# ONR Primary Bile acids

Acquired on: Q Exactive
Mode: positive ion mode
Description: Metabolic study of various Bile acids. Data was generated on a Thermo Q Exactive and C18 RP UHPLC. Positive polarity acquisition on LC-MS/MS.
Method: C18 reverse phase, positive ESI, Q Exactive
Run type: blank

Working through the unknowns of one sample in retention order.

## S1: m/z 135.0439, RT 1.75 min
55.9348:35 91.0543:34[C7H7+ (CO2 lost)] 107.0493:100[C7H7O+ (CO lost)] 135.0441:86[C8H7O2+ (precursor)]
-> Likely formula C8H6O2 ([M+H]+, ion C8H7O2+).

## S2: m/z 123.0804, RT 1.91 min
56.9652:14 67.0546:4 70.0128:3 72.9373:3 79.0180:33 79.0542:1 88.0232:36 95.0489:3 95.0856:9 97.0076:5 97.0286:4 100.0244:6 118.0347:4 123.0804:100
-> Likely formula C8H10O ([M+H]+, ion C8H11O+).

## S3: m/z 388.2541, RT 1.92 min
89.0597:100[C4H9O2+] 95.9137:6 133.0858:65[C6H13O3+] 170.1646:5 177.1124:14[C8H17O4+] 291.0764:6 371.2284:23[C16H35O9+ (NH3 lost)]
-> Tentatively Octaethylene glycol, OCCOCCOCCOCCOCCOCCOCCOCCO (C16H34O9, [M+NH4]+). Likely class: Organooxygen compounds.
Structure candidates for C16H34O9 [M+NH4]+, most likely first: Octaethylene glycol, OCCOCCOCCOCCOCCOCCOCCOCCO 0.67; not listed 0.33

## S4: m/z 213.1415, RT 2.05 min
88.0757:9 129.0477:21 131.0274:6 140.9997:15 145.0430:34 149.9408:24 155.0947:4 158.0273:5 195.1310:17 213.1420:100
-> Mass differences fit H2O to 195.1310. No formula scored well. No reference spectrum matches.

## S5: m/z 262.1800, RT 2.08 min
57.0705:5[C4H9+] 58.0656:31[C3H8N+] 84.9598:4 111.0702:2 189.0909:5[C12H13O2+ (C4H11N lost)] 262.1801:100[C16H24NO2+ (precursor)]
-> Composition C16H24NO2+; not identified further.
Structure candidates for C16H25NO3 [M+H-H2O]+, most likely first: Axomadol, COc1cccc(C2(O)CC(O)CCC2CN(C)C)c1 0.30; not listed 0.70

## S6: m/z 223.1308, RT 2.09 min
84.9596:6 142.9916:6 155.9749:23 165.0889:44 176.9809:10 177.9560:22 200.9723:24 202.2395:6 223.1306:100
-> Ion formula probably C11H20NaO3+. This scan alone may not settle the call.

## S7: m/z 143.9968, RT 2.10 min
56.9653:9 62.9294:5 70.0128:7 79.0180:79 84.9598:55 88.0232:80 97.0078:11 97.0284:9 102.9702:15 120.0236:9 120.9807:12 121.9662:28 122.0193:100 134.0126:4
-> No formula scored well. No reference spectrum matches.

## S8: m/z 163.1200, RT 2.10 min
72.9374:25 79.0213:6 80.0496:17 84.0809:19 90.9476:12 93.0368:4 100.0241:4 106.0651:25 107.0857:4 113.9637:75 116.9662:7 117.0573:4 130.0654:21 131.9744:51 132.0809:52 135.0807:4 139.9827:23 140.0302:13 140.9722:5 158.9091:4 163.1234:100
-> No formula scored well. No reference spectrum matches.

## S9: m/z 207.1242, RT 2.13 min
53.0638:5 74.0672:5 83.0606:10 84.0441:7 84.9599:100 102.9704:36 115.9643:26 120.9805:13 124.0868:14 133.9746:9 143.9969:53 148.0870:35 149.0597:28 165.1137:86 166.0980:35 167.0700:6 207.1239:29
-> Ion formula probably C10H15N4O+. The call may need more than this one scan.

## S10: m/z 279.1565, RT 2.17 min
67.0311:3 80.9481:31 180.0940:4 219.0997:16[C11H16NaO3+ (C3H8O lost)] 221.1149:40[C11H18NaO3+ (C3H6O lost)] 275.8293:5 279.1567:100[C14H24NaO4+ (precursor)]
-> Ion formula probably C14H24NaO4+.

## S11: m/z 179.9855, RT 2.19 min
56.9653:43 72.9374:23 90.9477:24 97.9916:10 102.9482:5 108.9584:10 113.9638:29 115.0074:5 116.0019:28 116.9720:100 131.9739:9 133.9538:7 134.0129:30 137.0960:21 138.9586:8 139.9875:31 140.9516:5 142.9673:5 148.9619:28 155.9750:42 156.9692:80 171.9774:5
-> Likely inorganic or metal-containing ion.

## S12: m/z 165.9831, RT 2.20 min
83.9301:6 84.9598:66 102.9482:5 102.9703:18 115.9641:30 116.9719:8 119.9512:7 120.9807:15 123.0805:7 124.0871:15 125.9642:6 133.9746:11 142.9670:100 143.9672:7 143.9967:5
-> Likely inorganic or metal-containing ion.

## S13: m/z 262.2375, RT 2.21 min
57.0704:5[C4H9+] 58.0657:21[C3H8N+] 64.9778:5 84.9598:10 88.0757:7[C4H10NO+] 102.9699:6 107.0849:5[C8H11+] 112.0472:5 122.0813:8[C4H12NO3+] 147.1421:6 169.7961:6 214.2164:36[C13H28NO+ (CH4O2 lost)] 262.2376:100[C14H32NO3+ (precursor)]
-> Likely formula C14H31NO3 ([M+H]+, ion C14H32NO3+).

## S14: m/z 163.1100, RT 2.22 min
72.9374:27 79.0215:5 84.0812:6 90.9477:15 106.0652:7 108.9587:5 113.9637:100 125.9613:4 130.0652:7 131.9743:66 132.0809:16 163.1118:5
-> No formula scored well. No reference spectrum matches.

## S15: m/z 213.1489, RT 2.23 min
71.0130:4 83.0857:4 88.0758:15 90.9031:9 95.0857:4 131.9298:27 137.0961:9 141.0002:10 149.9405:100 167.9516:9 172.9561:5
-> Likely inorganic or metal-containing ion.

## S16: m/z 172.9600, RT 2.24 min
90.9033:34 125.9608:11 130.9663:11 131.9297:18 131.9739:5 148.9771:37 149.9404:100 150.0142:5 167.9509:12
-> Likely inorganic or metal-containing ion.

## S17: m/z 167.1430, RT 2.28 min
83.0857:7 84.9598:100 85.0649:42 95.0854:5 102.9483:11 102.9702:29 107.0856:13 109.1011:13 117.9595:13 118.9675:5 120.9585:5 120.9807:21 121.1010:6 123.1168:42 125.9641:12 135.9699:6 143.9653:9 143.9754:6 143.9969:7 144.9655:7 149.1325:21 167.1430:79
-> Likely formula C11H18O ([M+H]+, ion C11H19O+).

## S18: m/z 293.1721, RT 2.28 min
116.9680:6 120.9960:6 121.8900:5 177.0890:6[C9H14NaO2+] 205.1566:27[C12H22NaO+ (C3H4O3 lost)] 233.1148:10[C12H18NaO3+ (C3H8O lost)] 237.2645:7 250.1548:6 275.1619:23[C15H24NaO3+ (H2O lost)] 293.1722:100[C15H26NaO4+ (precursor)]
-> Ion formula probably C15H26NaO4+.

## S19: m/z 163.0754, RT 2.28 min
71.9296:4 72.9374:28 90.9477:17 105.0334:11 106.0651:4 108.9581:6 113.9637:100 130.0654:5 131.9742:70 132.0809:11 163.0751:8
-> Composition C10H11O2+; not identified further. Some main peaks are unassigned, so the spectrum may be mixed.

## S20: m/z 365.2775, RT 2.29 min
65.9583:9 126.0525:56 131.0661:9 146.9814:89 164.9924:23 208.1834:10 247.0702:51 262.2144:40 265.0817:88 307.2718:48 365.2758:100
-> Ion formula probably C19H38N2NaO3+.

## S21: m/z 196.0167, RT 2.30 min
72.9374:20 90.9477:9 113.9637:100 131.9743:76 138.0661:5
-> Likely inorganic or metal-containing ion.

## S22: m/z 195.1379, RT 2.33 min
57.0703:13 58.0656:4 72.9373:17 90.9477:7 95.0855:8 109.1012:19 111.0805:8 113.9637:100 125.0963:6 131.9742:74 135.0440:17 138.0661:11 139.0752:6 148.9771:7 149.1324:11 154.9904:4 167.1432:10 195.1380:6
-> Ion formula probably C12H19O2+. Some main peaks are unassigned, so the spectrum may be mixed.
